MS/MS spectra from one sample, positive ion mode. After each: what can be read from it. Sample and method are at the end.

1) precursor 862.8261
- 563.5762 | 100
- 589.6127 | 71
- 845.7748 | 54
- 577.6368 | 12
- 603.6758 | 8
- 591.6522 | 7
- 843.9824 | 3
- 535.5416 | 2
Ion formula probably C55H108NO5+. RT 29.0 min.

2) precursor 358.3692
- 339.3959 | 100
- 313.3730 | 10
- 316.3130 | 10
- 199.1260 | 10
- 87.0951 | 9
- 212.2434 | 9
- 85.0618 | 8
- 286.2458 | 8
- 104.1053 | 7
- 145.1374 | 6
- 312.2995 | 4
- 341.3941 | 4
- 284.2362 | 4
Ion formula probably C22H48NO2+. RT 28.9 min.

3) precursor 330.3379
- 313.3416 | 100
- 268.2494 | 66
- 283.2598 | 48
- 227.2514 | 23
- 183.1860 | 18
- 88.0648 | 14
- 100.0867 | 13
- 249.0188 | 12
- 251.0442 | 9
Ion formula probably C20H44NO2+. Much of the strong signal is not assigned to this ion. RT 28.9 min.

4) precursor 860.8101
- 603.5756 | 100 C40H75O3+
- 577.5657 | 48
- 575.5200 | 22
- 602.5891 | 21 C40H76NO2+
- 574.5480 | 12
- 240.2331 | 12 C15H30NO+
- 601.5675 | 6
- 266.3045 | 6
- 604.5726 | 6
- 576.6807 | 4
- 573.5752 | 4
- 581.6002 | 3
- 843.8590 | 3
- 843.0048 | 2
- 580.6630 | 2
- 553.5573 | 2
- 552.5402 | 2
Ion formula probably C55H106NO5+. (p = 0.79). RT 28.8 min.

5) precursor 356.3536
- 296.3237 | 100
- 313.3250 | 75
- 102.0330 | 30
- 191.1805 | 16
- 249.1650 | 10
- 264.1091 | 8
Ion formula probably C22H46NO2+. Much of the strong signal is not assigned to this ion. RT 28.8 min.

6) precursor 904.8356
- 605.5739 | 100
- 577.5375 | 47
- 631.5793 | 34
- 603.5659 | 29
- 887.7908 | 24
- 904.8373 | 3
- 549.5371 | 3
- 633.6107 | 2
Ion formula C57H110NO6+; adduct and structure open. This scan alone may not settle the call. RT 28.6 min.

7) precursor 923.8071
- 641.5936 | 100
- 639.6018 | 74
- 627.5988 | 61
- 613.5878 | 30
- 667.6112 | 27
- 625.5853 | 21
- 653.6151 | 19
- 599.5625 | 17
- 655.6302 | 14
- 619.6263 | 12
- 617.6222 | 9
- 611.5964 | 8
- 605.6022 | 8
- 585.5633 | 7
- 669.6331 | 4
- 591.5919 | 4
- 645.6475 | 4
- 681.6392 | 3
Ion formula C58H108NaO6+; adduct and structure open. Another ion of the same compound would help confirm this. RT 28.9 min.

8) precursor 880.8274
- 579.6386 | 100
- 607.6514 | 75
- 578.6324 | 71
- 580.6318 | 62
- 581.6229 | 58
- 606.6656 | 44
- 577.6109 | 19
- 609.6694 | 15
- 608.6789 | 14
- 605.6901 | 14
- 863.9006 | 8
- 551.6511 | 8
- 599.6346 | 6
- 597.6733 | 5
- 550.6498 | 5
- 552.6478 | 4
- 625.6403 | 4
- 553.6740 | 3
Ion formula probably C55H108NO6+. What was isolated is the M+2 isotope of that ion. RT 28.8 min.

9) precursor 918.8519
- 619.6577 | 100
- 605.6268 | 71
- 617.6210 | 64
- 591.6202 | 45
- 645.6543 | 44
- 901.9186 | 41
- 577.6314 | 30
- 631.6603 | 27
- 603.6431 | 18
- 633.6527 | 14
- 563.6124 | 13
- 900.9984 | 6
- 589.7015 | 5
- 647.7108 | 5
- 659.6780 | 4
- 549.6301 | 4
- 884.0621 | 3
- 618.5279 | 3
Ion formula probably C58H112NO6+. RT 28.9 min.

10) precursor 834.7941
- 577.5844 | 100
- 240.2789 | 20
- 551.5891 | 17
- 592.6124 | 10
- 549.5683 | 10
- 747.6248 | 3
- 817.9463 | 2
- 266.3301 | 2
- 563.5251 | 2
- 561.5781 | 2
Ion formula probably C53H104NO5+. RT 28.9 min.

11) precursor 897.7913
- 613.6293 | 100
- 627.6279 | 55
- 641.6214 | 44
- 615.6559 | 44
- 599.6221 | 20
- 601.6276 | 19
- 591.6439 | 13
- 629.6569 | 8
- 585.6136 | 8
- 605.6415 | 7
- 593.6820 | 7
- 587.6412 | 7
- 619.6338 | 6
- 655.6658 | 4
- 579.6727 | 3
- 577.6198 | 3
Ion formula probably C56H106NaO6+. Another ion of the same compound would help confirm this. RT 28.9 min.

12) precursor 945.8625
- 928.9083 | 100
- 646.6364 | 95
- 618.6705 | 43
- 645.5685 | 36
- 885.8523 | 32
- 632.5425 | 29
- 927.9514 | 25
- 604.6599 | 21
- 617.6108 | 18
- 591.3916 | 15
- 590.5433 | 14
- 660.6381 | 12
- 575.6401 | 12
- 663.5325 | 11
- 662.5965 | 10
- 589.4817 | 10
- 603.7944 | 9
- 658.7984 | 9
Ion formula probably C59H113N2O6+. Another ion of the same compound would help confirm this. RT 28.8 min.

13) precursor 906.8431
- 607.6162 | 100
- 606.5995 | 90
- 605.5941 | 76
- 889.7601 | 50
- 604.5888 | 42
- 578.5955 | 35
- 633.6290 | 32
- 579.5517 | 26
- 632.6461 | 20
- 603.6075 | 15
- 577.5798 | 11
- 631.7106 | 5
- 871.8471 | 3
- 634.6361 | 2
Ion formula C57H110NO6+; adduct and structure open. What was isolated is the M+2 isotope of that ion. RT 28.7 min.

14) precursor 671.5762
- 303.2312 | 100 C18H32NaO2+
- 671.5771 | 74 C45H76NaO2+ (precursor)
- 369.3538 | 17 C27H45+
- 161.1335 | 6 C12H17+
- 147.1176 | 6 C11H15+
- 135.1176 | 4 C10H15+
- 149.1333 | 4 C11H17+
- 175.1493 | 3
- 109.1018 | 3
- 243.2118 | 2
- 215.1815 | 2
Tentatively the lipid CE 18:2 (C45H76O2, [M+Na]+). (p = 0.58). RT 28.6 min.

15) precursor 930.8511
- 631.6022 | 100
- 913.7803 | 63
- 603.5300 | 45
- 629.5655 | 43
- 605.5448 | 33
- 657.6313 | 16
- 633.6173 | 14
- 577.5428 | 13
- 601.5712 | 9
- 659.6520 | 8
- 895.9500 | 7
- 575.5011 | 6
Ion formula C59H112NO6+; adduct and structure open. RT 28.8 min.

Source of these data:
Organism: Homo sapiens
Mass spectrometer: LTQ Orbitrap Velos
Preparation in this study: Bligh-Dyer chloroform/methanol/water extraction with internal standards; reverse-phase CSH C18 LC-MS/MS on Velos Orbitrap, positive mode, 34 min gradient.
Sample: time: 48 h; strain: HEK293T; material: cells; treatment: viral protein NSP13 plasmid
Study: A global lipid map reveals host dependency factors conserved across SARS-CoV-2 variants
